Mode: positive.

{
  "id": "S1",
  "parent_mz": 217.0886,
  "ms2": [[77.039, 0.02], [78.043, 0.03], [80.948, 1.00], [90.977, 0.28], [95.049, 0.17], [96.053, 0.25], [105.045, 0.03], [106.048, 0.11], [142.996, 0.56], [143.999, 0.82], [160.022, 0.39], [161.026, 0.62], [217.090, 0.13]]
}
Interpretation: Losses from the precursor: C4H8 to 161.026. Small ions: 95.049 C6H7O+. No formula scored well. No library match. Eluted at 0.2 min. Collision energy 30.

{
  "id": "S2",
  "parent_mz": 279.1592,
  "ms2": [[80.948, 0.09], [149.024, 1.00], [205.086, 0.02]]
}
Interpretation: Tentatively Dibutyl phthalate, CCCCOC(=O)c1ccccc1C(=O)OCCCC or a related isomer (C16H22O4, [M+H]+). Likely class: Benzene and substituted derivatives. (p = 0.52). Eluted at 0.2 min. Collision energy 30.
Chance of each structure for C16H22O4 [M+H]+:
Dibutyl phthalate, CCCCOC(=O)c1ccccc1C(=O)OCCCC, p=0.47
something else, p=0.53

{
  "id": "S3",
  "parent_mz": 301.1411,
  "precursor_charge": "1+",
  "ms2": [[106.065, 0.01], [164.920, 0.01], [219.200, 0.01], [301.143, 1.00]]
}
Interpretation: Best ion formula, uncertain: C16H22NaO4+. This ion alone may not settle the call. Eluted at 0.2 min. Collision energy 30.

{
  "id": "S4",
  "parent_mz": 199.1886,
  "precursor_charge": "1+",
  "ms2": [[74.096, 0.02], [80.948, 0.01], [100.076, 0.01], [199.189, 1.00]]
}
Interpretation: Best ion formula, uncertain: C12H24NO+. What was isolated is the M+1 isotope of that ion. (p = 0.85). Eluted at 0.3 min. Collision energy 30.

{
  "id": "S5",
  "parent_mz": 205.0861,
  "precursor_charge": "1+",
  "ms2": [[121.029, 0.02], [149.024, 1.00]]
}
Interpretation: Losses from the precursor: C4H8 to 149.024. Best ion formula, uncertain: C12H13O3+. (p = 0.88). Eluted at 0.3 min. Collision energy 30.

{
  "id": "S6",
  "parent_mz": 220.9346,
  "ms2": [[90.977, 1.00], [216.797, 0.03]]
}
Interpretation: Likely inorganic or metal-containing ion. (p = 0.65). Eluted at 0.3 min. Collision energy 30.

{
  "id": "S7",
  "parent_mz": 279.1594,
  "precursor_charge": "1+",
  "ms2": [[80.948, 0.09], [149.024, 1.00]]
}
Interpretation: Tentatively Dibutyl phthalate, CCCCOC(=O)c1ccccc1C(=O)OCCCC or a related isomer (C16H22O4, [M+H]+). Likely class: Benzene and substituted derivatives. (p = 0.52). Eluted at 0.3 min. Collision energy 30.
Chance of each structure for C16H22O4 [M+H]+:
Dibutyl phthalate, CCCCOC(=O)c1ccccc1C(=O)OCCCC, p=0.47
Diisobutyl phthalate, CC(C)COC(=O)c1ccccc1C(=O)OCC(C)C, p=0.03
something else, p=0.50

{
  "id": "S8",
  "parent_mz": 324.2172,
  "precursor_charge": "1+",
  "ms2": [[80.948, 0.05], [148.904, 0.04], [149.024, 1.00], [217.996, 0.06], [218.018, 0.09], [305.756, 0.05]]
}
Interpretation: Best ion formula, uncertain: C18H30NO4+. Likely class: Benzene and substituted derivatives. (p = 0.86). Eluted at 0.3 min. Collision energy 30.

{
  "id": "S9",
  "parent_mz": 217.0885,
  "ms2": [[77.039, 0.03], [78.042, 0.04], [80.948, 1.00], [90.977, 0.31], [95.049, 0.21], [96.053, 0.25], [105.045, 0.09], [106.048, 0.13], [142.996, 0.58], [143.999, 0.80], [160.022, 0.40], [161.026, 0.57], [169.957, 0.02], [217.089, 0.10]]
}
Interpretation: Losses from the precursor: C4H8 to 161.026. Small ions: 95.049 C6H7O+. No formula scored well. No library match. Eluted at 0.3 min. Collision energy 30.

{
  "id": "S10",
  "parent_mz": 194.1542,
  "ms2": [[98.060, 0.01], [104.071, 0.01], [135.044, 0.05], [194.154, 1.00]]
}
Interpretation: Composition C12H20NO+; not identified further. This ion alone may not settle the call. Eluted at 0.3 min. Collision energy 30.

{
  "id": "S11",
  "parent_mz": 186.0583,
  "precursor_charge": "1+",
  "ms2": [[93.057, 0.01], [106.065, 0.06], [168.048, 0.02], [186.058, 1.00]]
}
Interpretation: Losses from the precursor: H2O to 168.048. Best ion formula, uncertain: C8H12NO2S+. The call may need more than this one scan. (p = 0.67). Eluted at 0.3 min. Collision energy 30.

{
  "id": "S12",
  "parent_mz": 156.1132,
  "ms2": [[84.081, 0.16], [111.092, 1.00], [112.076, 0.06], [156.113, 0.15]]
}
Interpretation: Losses from the precursor: CH3NO to 111.092. Ion C7H14N3O+, likely [M+H]+ of C7H13N3O; structure open. Likely class: Carboxylic acids and derivatives. (p = 0.71). Eluted at 0.3 min. Collision energy 30.

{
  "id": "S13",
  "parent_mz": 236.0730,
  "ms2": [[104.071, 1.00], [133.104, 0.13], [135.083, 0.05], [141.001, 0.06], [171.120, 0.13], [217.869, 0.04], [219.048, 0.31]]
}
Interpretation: Losses from the precursor: NH3 to 219.048. Small ions: 104.071 C4H10NO2+. No formula scored well. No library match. Eluted at 0.3 min. Collision energy 30.

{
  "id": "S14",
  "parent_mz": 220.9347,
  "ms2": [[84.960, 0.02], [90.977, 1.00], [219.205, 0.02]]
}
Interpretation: Likely inorganic or metal-containing ion. (p = 0.65). Eluted at 0.3 min. Collision energy 30.

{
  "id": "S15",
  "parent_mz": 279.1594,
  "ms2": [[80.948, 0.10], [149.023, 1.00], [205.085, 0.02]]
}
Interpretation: Ion C16H23O4+, likely [M+H]+ of C16H22O4; structure open. Likely class: Benzene and substituted derivatives. (p = 0.77). Eluted at 0.3 min. Collision energy 30.
Chance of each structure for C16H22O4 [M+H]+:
Dibutyl phthalate, CCCCOC(=O)c1ccccc1C(=O)OCCCC, p=0.41
Diisobutyl phthalate, CC(C)COC(=O)c1ccccc1C(=O)OCC(C)C, p=0.05
Octyl hydrogen phthalate, CCCCCCCCOC(=O)c1ccccc1C(=O)O, p=0.04
something else, p=0.50

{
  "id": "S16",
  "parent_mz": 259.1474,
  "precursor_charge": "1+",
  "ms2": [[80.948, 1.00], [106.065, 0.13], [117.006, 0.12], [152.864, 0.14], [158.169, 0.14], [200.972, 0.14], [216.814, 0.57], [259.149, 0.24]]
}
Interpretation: Best ion formula, uncertain: C12H23N2O2S+. This ion alone may not settle the call. Eluted at 0.3 min. Collision energy 30.

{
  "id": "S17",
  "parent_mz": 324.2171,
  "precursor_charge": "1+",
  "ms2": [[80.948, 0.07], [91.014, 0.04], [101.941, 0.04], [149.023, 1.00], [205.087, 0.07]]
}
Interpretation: Ion C18H30NO4+, likely [M+NH4]+ of C18H26O4; structure open. Likely class: Benzene and substituted derivatives. (p = 0.98). Eluted at 0.3 min. Collision energy 30.
Chance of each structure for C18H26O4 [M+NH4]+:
1-O-butyl 2-O-hexyl benzene-1,2-dicarboxylate, CCCCCCOC(=O)c1ccccc1C(=O)OCCCC, p=0.12
something else, p=0.88

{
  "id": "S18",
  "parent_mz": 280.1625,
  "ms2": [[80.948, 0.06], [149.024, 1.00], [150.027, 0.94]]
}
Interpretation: Ion C16H23O4+, likely [M+H]+ of C16H22O4; structure open. What was isolated is the M+1 isotope of that ion. (p = 0.71). Eluted at 0.3 min. Collision energy 30.

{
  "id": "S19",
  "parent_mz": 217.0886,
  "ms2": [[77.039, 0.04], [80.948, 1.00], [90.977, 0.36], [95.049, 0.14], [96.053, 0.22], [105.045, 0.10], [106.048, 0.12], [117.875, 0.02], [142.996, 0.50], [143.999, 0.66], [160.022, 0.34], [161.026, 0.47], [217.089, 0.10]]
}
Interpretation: Losses from the precursor: C4H8 to 161.026. Small ions: 95.049 C6H7O+. No formula scored well. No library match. Eluted at 0.3 min. Collision energy 30.

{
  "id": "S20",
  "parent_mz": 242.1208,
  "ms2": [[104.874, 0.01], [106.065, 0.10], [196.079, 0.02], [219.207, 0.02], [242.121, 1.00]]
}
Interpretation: Losses from the precursor: C2H6O to 196.079. Ion C12H20NO2S+, likely [M+H]+ of C12H19NO2S; structure open. This scan alone may not settle the call. (p = 0.70). Eluted at 0.3 min. Collision energy 30.

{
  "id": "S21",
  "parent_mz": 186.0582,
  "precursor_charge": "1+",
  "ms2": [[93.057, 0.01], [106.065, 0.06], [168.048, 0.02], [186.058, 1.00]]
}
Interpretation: Losses from the precursor: H2O to 168.048. Best ion formula, uncertain: C8H12NO2S+. The call may need more than this one scan. (p = 0.58). Eluted at 0.3 min. Collision energy 30.

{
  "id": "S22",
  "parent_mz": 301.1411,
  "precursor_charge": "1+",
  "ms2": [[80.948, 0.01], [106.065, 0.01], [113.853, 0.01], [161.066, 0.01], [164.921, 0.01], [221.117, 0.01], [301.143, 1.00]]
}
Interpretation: Composition C16H22NaO4+; not identified further. This ion alone may not settle the call. Eluted at 0.3 min. Collision energy 30.

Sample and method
Organism: Arabidopsis thaliana
Mass spectrometer: Thermo Q Exactive HF hybrid Orbitrap
Run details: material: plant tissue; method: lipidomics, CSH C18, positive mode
Dataset: Arabidopsis Nit1 knockout metabolomics
